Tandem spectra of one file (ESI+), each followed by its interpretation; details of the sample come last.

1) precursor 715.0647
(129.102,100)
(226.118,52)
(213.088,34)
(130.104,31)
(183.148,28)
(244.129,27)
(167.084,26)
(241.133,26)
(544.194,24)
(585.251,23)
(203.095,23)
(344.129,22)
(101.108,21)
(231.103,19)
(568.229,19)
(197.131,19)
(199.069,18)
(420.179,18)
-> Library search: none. No formula scored well. Fragments with one fitting formula: 101.108 C5H13N2+. Retention 3.8 min.

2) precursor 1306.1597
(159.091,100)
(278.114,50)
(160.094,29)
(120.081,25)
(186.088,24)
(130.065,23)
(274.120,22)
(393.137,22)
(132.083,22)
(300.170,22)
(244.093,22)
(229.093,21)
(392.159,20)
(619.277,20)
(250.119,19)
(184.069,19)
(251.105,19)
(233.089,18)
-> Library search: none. No formula scored well. Fragments with one fitting formula: 130.065 C9H8N+, 120.081 C8H10N+. Commonly read as 130.065 (indole methylene), 120.081 (phenylalanine immonium), though other structures fit. Retention 6.4 min.

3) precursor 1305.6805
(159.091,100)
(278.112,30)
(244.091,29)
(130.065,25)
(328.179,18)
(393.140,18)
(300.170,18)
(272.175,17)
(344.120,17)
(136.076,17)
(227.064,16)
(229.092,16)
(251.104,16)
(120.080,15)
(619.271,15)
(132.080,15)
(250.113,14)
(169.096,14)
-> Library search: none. No formula scored well. Fragments with one fitting formula: 132.080 C9H10N+, 130.065 C9H8N+. Commonly read as 130.065 (indole methylene), though other structures fit. Retention 6.4 min.

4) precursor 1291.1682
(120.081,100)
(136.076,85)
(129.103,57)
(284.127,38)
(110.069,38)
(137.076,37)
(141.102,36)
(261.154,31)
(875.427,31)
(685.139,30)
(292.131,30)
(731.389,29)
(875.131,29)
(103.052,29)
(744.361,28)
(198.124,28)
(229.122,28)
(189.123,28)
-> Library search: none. No formula scored well. Fragments with one fitting formula: 136.076 C8H10NO+, 129.103 C6H13N2O+, 120.081 C8H10N+. Commonly read as 136.076 (tyrosine immonium), 120.081 (phenylalanine immonium), though other structures fit. Retention 6.5 min.

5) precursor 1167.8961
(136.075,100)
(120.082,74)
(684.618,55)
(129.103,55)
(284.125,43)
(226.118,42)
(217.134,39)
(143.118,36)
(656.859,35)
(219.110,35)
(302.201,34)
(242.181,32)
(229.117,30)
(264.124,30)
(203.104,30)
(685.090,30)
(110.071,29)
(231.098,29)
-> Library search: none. No formula scored well. Fragments with one fitting formula: 129.103 C6H13N2O+. Retention 6.5 min.

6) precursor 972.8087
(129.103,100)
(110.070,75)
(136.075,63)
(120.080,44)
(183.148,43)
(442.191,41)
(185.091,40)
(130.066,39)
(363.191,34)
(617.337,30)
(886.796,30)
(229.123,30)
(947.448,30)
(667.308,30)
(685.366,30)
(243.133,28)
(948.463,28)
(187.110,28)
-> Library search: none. No formula scored well. Fragments with one fitting formula: 130.066 C9H8N+, 129.103 C6H13N2O+. Commonly read as 130.066 (indole methylene), though other structures fit. Retention 6.6 min.

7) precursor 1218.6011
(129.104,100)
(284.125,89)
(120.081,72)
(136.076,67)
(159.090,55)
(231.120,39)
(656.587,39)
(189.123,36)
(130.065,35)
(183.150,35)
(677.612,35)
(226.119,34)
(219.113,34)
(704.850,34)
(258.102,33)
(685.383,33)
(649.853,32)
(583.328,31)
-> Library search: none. No formula scored well. Fragments with one fitting formula: 136.076 C8H10NO+, 130.065 C9H8N+, 120.081 C8H10N+. Commonly read as 136.076 (tyrosine immonium), 130.065 (indole methylene), 120.081 (phenylalanine immonium), though other structures fit. Retention 6.6 min.

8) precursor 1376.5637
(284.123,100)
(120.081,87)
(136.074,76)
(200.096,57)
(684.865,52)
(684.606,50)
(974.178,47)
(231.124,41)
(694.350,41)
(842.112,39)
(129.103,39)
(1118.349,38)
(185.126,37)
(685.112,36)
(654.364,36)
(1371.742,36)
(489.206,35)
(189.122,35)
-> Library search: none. No formula scored well. Fragments with one fitting formula: 129.103 C6H13N2O+, 120.081 C8H10N+. Commonly read as 120.081 (phenylalanine immonium), though other structures fit. Retention 6.6 min.

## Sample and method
Species: Homo sapiens
MS platform: maXis
Material: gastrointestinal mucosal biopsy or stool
Method: aqueous extract, maXis
Study: Human dataset
Keywords: Human, Gastrointestinal tract
